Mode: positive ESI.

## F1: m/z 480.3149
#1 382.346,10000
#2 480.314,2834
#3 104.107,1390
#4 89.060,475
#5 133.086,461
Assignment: By mass alone: 104.107 C5H14NO+. Observed at 4.6 min.

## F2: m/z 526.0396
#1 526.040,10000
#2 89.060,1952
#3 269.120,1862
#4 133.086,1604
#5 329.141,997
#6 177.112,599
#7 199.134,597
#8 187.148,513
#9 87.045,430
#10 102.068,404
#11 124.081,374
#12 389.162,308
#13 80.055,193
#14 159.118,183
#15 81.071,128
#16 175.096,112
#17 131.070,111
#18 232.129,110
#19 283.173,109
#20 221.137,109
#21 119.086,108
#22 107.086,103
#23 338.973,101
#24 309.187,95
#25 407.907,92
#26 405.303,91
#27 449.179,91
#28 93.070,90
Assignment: By mass alone: 159.118 C12H15+, 119.086 C9H11+, 107.086 C8H11+, 89.060 C4H9O2+, 87.045 C4H7O2+, 81.071 C6H9+. Commonly read as 89.060 (polyethylene glycol unit), though other structures fit. Observed at 4.6 min.

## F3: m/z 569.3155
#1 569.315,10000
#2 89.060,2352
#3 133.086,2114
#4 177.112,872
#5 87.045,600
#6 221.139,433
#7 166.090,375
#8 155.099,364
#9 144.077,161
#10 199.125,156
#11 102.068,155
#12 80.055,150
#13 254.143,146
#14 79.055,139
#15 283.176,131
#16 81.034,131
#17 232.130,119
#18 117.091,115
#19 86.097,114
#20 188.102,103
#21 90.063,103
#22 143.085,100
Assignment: By mass alone: 89.060 C4H9O2+, 87.045 C4H7O2+, 81.034 C5H5O+, 79.055 C6H7+. Commonly read as 89.060 (polyethylene glycol unit), though other structures fit. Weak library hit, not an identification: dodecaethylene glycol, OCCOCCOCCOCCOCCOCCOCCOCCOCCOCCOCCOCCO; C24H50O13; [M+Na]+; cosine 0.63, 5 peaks. Observed at 4.6 min.

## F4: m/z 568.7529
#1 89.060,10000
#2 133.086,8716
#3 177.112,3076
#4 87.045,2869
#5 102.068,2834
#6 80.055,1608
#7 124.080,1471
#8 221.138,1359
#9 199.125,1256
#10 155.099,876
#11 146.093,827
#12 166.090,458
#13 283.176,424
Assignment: By mass alone: 89.060 C4H9O2+, 87.045 C4H7O2+. Commonly read as 89.060 (polyethylene glycol unit), though other structures fit. Observed at 4.6 min.

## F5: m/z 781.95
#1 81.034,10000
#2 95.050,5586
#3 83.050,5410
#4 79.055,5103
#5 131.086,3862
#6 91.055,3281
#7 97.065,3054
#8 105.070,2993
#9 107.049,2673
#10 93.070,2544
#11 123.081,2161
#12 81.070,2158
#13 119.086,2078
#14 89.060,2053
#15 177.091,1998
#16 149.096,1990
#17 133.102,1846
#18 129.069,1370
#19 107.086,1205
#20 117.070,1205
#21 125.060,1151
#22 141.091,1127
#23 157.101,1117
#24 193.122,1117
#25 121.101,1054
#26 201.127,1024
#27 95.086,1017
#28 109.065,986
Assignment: By mass alone: 157.101 C12H13+, 149.096 C10H13O+, 131.086 C10H11+, 129.069 C10H9+, 121.101 C9H13+, 119.086 C9H11+, 117.070 C9H9+, 107.086 C8H11+, 107.049 C7H7O+, 105.070 C8H9+, 97.065 C6H9O+, 95.086 C7H11+, 95.050 C6H7O+, 93.070 C7H9+, 91.055 C7H7+, 89.060 C4H9O2+, 83.050 C5H7O+, 81.070 C6H9+, 81.034 C5H5O+, 79.055 C6H7+. Commonly read as 91.055 (benzyl or tropylium), 89.060 (polyethylene glycol unit), though other structures fit. Observed at 4.6 min.

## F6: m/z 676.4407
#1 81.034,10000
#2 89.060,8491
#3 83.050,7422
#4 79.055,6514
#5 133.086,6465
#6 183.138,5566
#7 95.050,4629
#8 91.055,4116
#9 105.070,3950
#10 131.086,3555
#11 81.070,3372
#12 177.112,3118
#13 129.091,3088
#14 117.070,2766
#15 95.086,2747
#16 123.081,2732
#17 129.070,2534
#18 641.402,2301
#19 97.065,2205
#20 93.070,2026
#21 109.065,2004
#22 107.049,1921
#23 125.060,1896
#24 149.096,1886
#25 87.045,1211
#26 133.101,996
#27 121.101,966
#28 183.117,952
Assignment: By mass alone: 131.086 C10H11+, 129.070 C10H9+, 121.101 C9H13+, 117.070 C9H9+, 109.065 C7H9O+, 107.049 C7H7O+, 105.070 C8H9+, 97.065 C6H9O+, 95.086 C7H11+, 95.050 C6H7O+, 93.070 C7H9+, 91.055 C7H7+, 89.060 C4H9O2+, 87.045 C4H7O2+, 83.050 C5H7O+, 81.070 C6H9+, 81.034 C5H5O+, 79.055 C6H7+. Commonly read as 91.055 (benzyl or tropylium), 89.060 (polyethylene glycol unit), though other structures fit. Observed at 4.7 min.

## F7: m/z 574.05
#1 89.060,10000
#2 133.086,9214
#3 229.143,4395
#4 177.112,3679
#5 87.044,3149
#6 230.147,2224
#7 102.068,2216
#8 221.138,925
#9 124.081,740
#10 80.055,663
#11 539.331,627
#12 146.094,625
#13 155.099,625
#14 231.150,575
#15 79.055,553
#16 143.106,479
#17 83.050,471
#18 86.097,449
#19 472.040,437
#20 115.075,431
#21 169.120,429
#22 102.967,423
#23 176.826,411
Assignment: By mass alone: 89.060 C4H9O2+, 87.044 C4H7O2+, 79.055 C6H7+. Commonly read as 89.060 (polyethylene glycol unit), though other structures fit. Observed at 4.7 min.

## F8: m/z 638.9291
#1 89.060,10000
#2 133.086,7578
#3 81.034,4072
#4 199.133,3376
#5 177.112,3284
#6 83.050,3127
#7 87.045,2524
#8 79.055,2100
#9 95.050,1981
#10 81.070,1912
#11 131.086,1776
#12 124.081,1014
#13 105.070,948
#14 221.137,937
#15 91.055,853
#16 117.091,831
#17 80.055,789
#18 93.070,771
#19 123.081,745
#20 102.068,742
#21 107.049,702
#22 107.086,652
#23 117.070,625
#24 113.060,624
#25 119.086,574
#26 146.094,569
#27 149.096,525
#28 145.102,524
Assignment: By mass alone: 145.102 C11H13+, 131.086 C10H11+, 119.086 C9H11+, 117.070 C9H9+, 113.060 C6H9O2+, 107.086 C8H11+, 105.070 C8H9+, 95.050 C6H7O+, 93.070 C7H9+, 91.055 C7H7+, 89.060 C4H9O2+, 87.045 C4H7O2+, 83.050 C5H7O+, 81.070 C6H9+, 81.034 C5H5O+, 79.055 C6H7+. Commonly read as 89.060 (polyethylene glycol unit), though other structures fit. Observed at 4.7 min.

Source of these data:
Source: Homo sapiens
MS platform: Q Exactive
Method: Q Exactive
Material: feces
Title: AMG SeedGrant
Repository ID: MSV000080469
